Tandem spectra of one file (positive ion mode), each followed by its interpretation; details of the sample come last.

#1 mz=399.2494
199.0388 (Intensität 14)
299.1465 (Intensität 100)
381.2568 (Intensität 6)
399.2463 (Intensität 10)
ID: Ion formula C18H40O7P+; adduct and structure open. This scan alone may not settle the call. Some main peaks are unassigned, so the spectrum may be mixed. Elutes at 21.1 min.

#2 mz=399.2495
199.0435 (Intensität 16)
299.1248 (Intensität 100) "C11H24O7P+ (C7H16 lost)"
381.2549 (Intensität 7)
ID: [M+H]+ of C18H39O7P, probably Tri(butoxyethyl)phosphate, CCCCOCCOP(=O)(OCCOCCCC)OCCOCCCC. Likely class: Organic phosphoric acids and derivatives. This scan alone may not settle the call. Elutes at 27.1 min.
Structure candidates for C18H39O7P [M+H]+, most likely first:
Tri(butoxyethyl)phosphate, CCCCOCCOP(=O)(OCCOCCCC)OCCOCCCC 0.85
other 0.15

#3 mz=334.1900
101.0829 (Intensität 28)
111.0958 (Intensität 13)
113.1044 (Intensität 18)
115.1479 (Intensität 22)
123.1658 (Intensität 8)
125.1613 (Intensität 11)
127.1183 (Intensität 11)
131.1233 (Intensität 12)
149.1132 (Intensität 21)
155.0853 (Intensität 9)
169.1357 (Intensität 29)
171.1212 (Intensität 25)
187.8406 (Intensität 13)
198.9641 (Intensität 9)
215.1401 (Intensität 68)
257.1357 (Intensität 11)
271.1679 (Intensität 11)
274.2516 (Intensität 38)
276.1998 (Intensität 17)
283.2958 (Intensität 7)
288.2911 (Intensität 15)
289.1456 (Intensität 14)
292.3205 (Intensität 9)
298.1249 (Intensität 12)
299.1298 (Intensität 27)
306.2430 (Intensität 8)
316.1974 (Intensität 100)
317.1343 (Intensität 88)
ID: By mass alone: 155.0853 C12H11+, 115.1479 C8H19+. No formula scored well. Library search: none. Elutes at 24.6 min.

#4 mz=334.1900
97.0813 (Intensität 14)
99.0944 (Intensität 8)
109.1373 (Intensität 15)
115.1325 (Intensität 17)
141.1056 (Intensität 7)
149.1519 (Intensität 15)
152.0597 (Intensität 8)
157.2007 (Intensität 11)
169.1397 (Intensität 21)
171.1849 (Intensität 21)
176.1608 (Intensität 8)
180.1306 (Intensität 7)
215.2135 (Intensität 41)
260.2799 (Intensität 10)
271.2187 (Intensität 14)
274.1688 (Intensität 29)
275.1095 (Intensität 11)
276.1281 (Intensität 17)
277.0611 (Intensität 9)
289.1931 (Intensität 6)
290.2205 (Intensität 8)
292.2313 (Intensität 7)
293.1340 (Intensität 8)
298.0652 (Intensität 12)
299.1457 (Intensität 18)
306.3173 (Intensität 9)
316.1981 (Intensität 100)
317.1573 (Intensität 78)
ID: Mass differences fit C2H4O2 to 274.1688. By mass alone: 171.1849 C10H23N2+. No formula scored well. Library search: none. Elutes at 26.9 min.

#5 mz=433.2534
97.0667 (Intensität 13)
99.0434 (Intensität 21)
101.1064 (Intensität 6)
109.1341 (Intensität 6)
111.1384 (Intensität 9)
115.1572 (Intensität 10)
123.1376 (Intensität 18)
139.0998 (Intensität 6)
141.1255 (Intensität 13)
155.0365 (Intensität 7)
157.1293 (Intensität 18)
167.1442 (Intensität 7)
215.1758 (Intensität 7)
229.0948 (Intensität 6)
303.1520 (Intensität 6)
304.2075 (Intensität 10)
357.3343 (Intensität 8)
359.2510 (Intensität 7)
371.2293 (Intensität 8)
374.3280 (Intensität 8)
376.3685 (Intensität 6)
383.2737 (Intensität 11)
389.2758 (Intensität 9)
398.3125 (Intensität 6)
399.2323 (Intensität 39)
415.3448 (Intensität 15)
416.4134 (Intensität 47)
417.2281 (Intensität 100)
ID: By mass alone: 167.1442 C11H19O+, 101.1064 C5H13N2+. No formula scored well. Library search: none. Elutes at 3.4 min.

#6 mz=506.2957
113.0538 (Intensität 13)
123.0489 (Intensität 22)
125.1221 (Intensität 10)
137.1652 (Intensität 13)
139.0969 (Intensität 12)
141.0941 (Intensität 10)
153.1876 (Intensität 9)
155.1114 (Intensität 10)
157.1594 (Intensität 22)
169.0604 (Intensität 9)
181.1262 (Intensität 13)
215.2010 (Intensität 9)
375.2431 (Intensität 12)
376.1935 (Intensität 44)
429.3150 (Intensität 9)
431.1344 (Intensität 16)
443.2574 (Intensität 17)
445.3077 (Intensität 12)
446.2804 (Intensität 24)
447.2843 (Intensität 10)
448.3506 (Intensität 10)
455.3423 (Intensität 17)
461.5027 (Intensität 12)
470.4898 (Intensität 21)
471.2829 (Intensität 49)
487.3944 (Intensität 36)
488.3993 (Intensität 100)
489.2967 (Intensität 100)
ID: By mass alone: 169.0604 C7H9N2O3+, 157.1594 C10H21O+. No formula scored well. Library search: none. Elutes at 5.9 min.

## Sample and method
Instrument: LTQ Velos ETD
Run type: blank
Method: LC-MS/MS lipidomics, positive mode
Study: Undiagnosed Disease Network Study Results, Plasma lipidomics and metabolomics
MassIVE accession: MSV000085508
